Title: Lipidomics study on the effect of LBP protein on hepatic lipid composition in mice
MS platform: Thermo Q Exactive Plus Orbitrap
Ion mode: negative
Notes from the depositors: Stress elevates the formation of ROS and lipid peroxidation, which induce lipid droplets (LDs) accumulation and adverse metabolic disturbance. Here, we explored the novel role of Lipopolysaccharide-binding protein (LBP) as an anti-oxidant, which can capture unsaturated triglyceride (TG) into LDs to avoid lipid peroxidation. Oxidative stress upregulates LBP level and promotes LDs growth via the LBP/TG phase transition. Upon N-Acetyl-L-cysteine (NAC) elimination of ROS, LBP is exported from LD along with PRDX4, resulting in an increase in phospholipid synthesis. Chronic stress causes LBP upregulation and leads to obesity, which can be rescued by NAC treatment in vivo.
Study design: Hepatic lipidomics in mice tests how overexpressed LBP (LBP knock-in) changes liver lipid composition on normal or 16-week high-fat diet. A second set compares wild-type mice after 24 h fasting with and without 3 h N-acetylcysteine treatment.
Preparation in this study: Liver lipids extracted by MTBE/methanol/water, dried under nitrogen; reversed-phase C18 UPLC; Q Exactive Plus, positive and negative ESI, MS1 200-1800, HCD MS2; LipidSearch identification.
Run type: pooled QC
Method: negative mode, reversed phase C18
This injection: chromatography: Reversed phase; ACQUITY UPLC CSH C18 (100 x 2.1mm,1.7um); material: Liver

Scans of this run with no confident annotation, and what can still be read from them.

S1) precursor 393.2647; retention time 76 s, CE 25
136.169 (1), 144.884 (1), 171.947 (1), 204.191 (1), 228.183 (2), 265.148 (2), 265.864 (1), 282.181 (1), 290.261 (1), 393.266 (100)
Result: Tentative composition C23H37O5-. This scan alone may not settle the call.

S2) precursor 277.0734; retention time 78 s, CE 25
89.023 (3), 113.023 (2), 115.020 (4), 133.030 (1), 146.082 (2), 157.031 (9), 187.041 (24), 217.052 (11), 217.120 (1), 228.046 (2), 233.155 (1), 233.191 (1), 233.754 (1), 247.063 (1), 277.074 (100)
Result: Neutral losses: C2H4O2 to 217.052, C6H10O5 to 115.020.

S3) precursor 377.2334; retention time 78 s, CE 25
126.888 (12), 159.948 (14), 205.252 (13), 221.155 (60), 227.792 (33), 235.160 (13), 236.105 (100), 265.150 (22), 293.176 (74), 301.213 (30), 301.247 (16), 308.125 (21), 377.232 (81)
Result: Tentative composition C22H33O5-. This scan alone may not settle the call. (p = 0.73).
Fragment ions: 377.232: C22H33O5- (precursor); 293.176: C17H25O4- loss of C5H8O; 236.105: C13H16O4-•; 221.155: C14H21O2- loss of C8H12O3

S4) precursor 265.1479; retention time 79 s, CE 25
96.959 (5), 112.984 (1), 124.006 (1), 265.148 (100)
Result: Tentative composition C12H25O4S-. (p = 0.51).
Fragment ions: 265.148: C12H25O4S- (precursor); 96.959: HO4S- loss of C12H24
Candidates for C12H26O4S [M-H]-, with the chance of each: Dodecyl sulfate, CCCCCCCCCCCCOS(=O)(=O)O, p=0.30; none of these, p=0.70

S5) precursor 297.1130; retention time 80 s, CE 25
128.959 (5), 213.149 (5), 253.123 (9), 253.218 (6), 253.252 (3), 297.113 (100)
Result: Tentative composition C18H17O4-. This scan alone may not settle the call. The spectrum may be mixed.

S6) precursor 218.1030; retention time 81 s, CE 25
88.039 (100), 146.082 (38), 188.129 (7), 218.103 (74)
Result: Tentative composition C9H16NO5-.

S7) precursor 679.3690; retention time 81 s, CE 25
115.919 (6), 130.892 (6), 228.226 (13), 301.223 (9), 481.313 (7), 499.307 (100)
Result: The ion is C36H55O12-. This scan alone may not settle the call. (p = 0.96).
Fragment ions: 499.307: C30H43O6- loss of C6H12O6

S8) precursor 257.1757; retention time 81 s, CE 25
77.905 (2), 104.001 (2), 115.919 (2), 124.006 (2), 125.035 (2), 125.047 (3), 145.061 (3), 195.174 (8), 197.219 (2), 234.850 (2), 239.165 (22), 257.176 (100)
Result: Ion C14H25O4-, likely [M-H]- of C14H26O4; structure open. Likely class: Fatty Acyls. (p = 0.91).
Fragment ions: 257.176: C14H25O4- (precursor); 239.165: C14H23O3- loss of H2O; 195.174: C13H23O- loss of CH2O3
Candidates for C14H26O4 [M-H]-, with the chance of each: Tetradecanedioic acid, O=C(O)CCCCCCCCCCCCC(=O)O, p=0.30; 2,3-dimethyldodecanedioic acid, CC(CCCCCCCCC(=O)O)C(C)C(=O)O, p=0.04; none of these, p=0.66
